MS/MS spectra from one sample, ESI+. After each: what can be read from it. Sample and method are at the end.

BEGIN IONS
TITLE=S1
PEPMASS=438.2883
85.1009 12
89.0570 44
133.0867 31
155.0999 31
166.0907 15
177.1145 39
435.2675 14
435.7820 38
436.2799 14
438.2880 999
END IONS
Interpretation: Fragments with one fitting formula: 85.1009 C6H13+. RT = 418 s

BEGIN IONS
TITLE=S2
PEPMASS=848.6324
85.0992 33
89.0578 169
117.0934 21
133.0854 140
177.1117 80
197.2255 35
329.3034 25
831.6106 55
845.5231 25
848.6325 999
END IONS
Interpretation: Ion formula probably C42H90NO15+. A better scan would help confirm this. RT = 418 s

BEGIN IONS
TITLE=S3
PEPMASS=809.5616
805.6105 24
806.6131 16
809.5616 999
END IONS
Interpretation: Ion formula probably C40H82NaO14+. Another ion of the same compound would help confirm this. RT = 419 s

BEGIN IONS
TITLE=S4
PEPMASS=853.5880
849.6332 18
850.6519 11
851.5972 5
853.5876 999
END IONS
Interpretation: Ion formula probably C42H86NaO15+. Another ion of the same compound would help confirm this. RT = 419 s

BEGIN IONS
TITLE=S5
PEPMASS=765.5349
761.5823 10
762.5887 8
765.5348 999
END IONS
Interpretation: Ion formula probably C38H78NaO13+. Another ion of the same compound would help confirm this. RT = 420 s

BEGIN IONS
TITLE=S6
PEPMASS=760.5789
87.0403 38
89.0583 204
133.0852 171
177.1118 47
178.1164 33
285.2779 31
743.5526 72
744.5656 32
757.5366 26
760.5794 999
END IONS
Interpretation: Ion formula probably C38H82NO13+. A better scan would help confirm this. RT = 420 s

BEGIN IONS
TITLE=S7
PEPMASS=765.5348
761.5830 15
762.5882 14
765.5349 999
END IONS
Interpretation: Ion formula probably C38H78NaO13+. Another ion of the same compound would help confirm this. RT = 421 s

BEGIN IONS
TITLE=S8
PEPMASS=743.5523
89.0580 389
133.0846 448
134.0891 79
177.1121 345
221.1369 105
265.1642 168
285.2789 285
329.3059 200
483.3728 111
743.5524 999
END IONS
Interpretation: Ion formula probably C38H79O13+. A better scan would help confirm this. RT = 421 s

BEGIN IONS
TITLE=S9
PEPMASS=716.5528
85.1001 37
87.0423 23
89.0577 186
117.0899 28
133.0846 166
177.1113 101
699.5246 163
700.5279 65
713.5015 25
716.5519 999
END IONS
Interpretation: Ion formula probably C36H78NO12+. A better scan would help confirm this. RT = 422 s

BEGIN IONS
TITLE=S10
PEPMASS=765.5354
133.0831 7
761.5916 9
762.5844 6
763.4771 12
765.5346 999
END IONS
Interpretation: Ion formula probably C38H78NaO13+. Another ion of the same compound would help confirm this. RT = 422 s

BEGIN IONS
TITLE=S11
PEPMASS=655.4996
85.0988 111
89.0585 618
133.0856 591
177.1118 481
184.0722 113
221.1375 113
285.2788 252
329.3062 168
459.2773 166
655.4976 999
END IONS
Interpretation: Ion formula probably C34H71O11+. Class: Organooxygen compounds. A better scan would help confirm this. Confidence 0.80. RT = 423 s.
Peak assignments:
- 133.0856 C6H13O3+
- 177.1118 C8H17O4+
- 184.0722 C9H12O4+•
- 221.1375 C10H21O5+
- 285.2788 C18H37O2+
- 459.2773 C20H43O11+
- 655.4976 C34H71O11+ (precursor)
Chance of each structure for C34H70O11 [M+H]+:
- CCCCCCCCCCCCCCOCCOCCOCCOCCOCCOCCOCCOCCOCCOCCO: 0.27
- other: 0.73

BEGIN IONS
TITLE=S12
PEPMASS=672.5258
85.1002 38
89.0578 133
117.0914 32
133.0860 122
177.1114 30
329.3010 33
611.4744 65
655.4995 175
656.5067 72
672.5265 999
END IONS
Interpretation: Ion formula probably C34H74NO11+. A better scan would help confirm this. Confidence 0.79. RT = 424 s.
Peak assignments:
- 85.1002 C6H13+
- 117.0914 C6H13O2+
- 133.0860 C6H13O3+
- 177.1114 C8H17O4+
- 611.4744 C32H67O10+ loss of C2H7NO
- 655.4995 C34H71O11+ loss of NH3
- 672.5265 C34H74NO11+ (precursor)
Chance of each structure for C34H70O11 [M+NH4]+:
- CCCCCCCCCCCCCCOCCOCCOCCOCCOCCOCCOCCOCCOCCOCCO: 0.15
- other: 0.85

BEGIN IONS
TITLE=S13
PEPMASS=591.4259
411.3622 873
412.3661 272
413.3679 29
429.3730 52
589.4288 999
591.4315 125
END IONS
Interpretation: C35H59O7+; most likely C35H58O7 as [M+H]+. No structure assigned. RT = 424 s

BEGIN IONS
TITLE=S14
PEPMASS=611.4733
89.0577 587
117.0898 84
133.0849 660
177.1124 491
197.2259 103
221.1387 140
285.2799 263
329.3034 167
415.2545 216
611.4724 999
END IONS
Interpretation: [M+H]+ of C32H66O10; probably CCCCCCCCCCCCCCOCCOCCOCCOCCOCCOCCOCCOCCOCCO or a near isomer. Class: Organooxygen compounds. Confidence 0.72. RT = 424 s.
Peak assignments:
- 117.0898 C6H13O2+
- 133.0849 C6H13O3+
- 177.1124 C8H17O4+
- 197.2259 C14H29+
- 221.1387 C10H21O5+
- 329.3034 C20H41O3+
- 415.2545 C18H39O10+
- 611.4724 C32H67O10+ (precursor)
Chance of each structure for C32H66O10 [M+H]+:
- CCCCCCCCCCCCCCOCCOCCOCCOCCOCCOCCOCCOCCOCCO: 0.72
- other: 0.28

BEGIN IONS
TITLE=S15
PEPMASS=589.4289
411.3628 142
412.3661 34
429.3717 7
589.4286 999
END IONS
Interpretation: Ion formula probably C30H62NaO9+. Another ion of the same compound would help confirm this. RT = 424 s

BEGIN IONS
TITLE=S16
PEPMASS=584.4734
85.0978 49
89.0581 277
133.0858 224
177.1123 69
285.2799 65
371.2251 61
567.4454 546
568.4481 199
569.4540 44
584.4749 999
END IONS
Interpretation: [M+NH4]+ of C30H62O9; a weak lead is CCCCCCCCCCCCCCOCCOCCOCCOCCOCCOCCOCCOCCO or something close to it. Class: Organooxygen compounds. Confidence 0.51. RT = 425 s.
Peak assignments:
- 133.0858 C6H13O3+
- 177.1123 C8H17O4+
- 567.4454 C30H63O9+ loss of NH3
- 584.4749 C30H66NO9+ (precursor)
Chance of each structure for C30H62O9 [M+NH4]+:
- CCCCCCCCCCCCCCOCCOCCOCCOCCOCCOCCOCCOCCO: 0.51
- other: 0.49

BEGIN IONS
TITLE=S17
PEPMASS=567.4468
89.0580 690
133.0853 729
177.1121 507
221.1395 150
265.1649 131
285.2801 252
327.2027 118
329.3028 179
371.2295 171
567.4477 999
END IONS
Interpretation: Ion formula probably C30H63O9+. A better scan would help confirm this. RT = 426 s

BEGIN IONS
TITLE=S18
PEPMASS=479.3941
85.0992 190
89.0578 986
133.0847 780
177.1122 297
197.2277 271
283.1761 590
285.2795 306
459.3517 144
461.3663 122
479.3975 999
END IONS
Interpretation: Unknown. RT = 429 s

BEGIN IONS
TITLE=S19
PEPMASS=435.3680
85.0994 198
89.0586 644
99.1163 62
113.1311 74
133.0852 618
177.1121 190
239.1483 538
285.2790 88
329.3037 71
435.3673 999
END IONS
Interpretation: C24H51O6+; most likely C24H50O6 as [M+H]+. No structure assigned. A better scan would help confirm this. Confidence 0.73. RT = 429 s.
Peak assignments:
- 99.1163 C7H15+
- 239.1483 C10H23O6+
- 285.2790 C18H37O2+
- 329.3037 C20H41O3+
- 435.3673 C24H51O6+ (precursor)
Chance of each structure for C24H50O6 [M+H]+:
- CCCCCCCCCCCCCCOCCOCCOCCOCCOCCO: 0.34
- CCCCCCCCOCCOCCOCCOCCOCCOCCCCCC: 0.17
- CCCCCCCCCCOCCOCCOCCOCCOCCOCCCC: 0.04
- CCCCCCCOCCOCCOCCOCCOCCOCCCCCCC: 0.04
- other: 0.41

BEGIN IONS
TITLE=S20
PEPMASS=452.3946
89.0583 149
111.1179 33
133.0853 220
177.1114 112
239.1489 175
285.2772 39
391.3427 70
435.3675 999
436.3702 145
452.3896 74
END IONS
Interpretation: [M+NH4]+ of C24H50O6; a weak lead is CCCCCCCCCCCCCCOCCOCCOCCOCCOCCO or something close to it. Class: Organooxygen compounds. Confidence 0.64. RT = 430 s.
Peak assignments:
- 239.1489 C10H23O6+
- 391.3427 C22H47O5+ loss of C2H7NO
- 435.3675 C24H51O6+ loss of NH3
- 452.3896 C24H54NO6+ (precursor)
Chance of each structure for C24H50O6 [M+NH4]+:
- CCCCCCCCCCCCCCOCCOCCOCCOCCOCCO: 0.64
- other: 0.36

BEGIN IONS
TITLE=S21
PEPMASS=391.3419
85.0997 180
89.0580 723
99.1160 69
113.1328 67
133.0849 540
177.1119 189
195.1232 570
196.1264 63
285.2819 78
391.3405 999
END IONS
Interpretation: C22H47O5+; most likely C22H46O5 as [M+H]+. No structure assigned. A better scan would help confirm this. Confidence 0.77. RT = 430 s.
Peak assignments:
- 99.1160 C7H15+
- 113.1328 C8H17+
- 195.1232 C8H19O5+
- 391.3405 C22H47O5+ (precursor)
Chance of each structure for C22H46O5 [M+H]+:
- 2-[2-[2-(2-tetradecoxyethoxy)ethoxy]ethoxy]ethanol, CCCCCCCCCCCCCCOCCOCCOCCOCCO: 0.27
- 2-[2-[2-(2-tetradecan-6-yloxyethoxy)ethoxy]ethoxy]ethanol, CCCCCCCCC(CCCCC)OCCOCCOCCOCCO: 0.05
- 1-[2-[2-[2-(2-hexoxyethoxy)ethoxy]ethoxy]ethoxy]octane, CCCCCCCCOCCOCCOCCOCCOCCCCCC: 0.05
- 1-[2-[2-[2-(2-heptoxyethoxy)ethoxy]ethoxy]ethoxy]heptane, CCCCCCCOCCOCCOCCOCCOCCCCCCC: 0.04
- 2-[2-[2-(2-tetradecan-4-yloxyethoxy)ethoxy]ethoxy]ethanol, CCCCCCCCCCC(CCC)OCCOCCOCCOCCO: 0.03
- other: 0.56

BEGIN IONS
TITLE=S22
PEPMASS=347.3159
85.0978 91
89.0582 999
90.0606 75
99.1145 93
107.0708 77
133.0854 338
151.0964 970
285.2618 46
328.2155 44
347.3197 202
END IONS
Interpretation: C20H43O4+; most likely C20H42O4 as [M+H]+. No structure assigned. A better scan would help confirm this. Confidence 0.88. RT = 430 s.
Peak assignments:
- 107.0708 C4H11O3+
- 151.0964 C6H15O4+
Chance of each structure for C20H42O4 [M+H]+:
- 2-[2-(2-tetradecoxyethoxy)ethoxy]ethanol, CCCCCCCCCCCCCCOCCOCCOCCO: 0.35
- 2-[2-(2-tetradecan-5-yloxyethoxy)ethoxy]ethanol, CCCCCCCCCC(CCCC)OCCOCCOCCO: 0.03
- other: 0.62

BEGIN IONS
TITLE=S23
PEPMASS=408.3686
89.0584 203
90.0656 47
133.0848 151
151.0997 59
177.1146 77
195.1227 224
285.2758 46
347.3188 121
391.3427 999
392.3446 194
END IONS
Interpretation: Ion formula probably C22H50NO5+. Another ion of the same compound would help confirm this. Confidence 0.65. RT = 431 s.
Peak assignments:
- 195.1227 C8H19O5+
- 391.3427 C22H47O5+ loss of NH3

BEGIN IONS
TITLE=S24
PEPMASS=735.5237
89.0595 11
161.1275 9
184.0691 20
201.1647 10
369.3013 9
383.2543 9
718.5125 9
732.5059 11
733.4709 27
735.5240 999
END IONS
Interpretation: Fragments with one fitting formula: 89.0595 C4H9O2+. Often a marker: 89.0595 (polyethylene glycol unit); isomers are possible. RT = 431 s

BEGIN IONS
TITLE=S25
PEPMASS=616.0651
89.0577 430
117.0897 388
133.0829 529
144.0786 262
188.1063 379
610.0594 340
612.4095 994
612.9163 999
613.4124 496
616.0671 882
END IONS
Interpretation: Unassigned. RT = 433 s

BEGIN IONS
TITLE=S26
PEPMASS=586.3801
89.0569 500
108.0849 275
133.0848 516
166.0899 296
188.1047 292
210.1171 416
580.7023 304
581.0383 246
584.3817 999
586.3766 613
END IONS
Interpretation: Ion formula probably C27H56NO12+. This spectrum alone may not be enough to confirm it. RT = 435 s

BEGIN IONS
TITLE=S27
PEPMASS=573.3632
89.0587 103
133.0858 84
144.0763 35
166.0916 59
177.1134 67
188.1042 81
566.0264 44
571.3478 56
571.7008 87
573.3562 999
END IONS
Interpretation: Fragments with one fitting formula: 144.0763 C5H10N3O2+, 133.0858 C6H13O3+. Often a marker: 133.0858 (polyethylene glycol unit); isomers are possible. RT = 435 s

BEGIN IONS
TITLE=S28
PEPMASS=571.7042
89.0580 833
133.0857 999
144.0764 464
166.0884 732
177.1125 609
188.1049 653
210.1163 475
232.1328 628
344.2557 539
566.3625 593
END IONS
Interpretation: Fragments with one fitting formula: 144.0764 C5H10N3O2+, 133.0857 C6H13O3+. Often a marker: 133.0857 (polyethylene glycol unit); isomers are possible. RT = 436 s

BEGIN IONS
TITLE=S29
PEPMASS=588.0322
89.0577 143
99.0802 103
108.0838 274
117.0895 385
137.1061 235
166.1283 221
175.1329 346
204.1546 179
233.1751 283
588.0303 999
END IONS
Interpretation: Fragments with one fitting formula: 99.0802 C6H11O+. RT = 436 s

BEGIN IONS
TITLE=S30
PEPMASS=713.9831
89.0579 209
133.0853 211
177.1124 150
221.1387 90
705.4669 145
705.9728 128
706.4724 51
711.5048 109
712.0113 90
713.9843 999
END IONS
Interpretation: No confident match or formula. RT = 441 s

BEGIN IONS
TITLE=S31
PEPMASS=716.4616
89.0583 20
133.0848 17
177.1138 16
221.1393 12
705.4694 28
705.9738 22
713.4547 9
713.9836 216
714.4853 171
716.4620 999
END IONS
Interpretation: Ion formula probably C34H70NO12S+. A better scan would help confirm this. RT = 441 s

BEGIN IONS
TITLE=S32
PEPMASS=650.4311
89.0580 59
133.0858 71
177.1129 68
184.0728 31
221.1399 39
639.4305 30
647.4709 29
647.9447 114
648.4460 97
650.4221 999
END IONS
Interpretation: Fragments with one fitting formula: 133.0858 C6H13O3+. Often a marker: 133.0858 (polyethylene glycol unit); isomers are possible. RT = 443 s

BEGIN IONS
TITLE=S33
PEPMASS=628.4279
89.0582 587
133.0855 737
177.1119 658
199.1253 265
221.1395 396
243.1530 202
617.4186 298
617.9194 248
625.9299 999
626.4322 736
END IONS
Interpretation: Fragments with one fitting formula: 133.0855 C6H13O3+. Often a marker: 133.0855 (polyethylene glycol unit); isomers are possible. RT = 444 s

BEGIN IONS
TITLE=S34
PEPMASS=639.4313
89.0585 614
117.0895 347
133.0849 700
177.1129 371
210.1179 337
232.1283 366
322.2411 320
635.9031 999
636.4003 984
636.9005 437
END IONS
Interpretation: Unknown. RT = 445 s
